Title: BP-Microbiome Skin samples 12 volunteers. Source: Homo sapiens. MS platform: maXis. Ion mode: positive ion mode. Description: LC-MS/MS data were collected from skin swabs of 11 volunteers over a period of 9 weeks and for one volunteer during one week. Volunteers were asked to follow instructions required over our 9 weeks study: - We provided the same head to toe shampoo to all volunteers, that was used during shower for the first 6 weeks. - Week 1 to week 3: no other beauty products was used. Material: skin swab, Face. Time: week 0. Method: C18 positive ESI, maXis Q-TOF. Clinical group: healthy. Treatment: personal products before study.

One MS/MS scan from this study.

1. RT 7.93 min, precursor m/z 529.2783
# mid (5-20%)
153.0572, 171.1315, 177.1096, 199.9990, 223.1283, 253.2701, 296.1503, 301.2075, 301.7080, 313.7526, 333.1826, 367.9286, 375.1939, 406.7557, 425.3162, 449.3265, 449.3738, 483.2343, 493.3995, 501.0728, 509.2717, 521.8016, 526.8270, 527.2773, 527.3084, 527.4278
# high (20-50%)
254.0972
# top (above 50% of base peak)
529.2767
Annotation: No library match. Formula: undetermined. Mass differences fit HF to 509.2717, C2H6O to 483.2343.
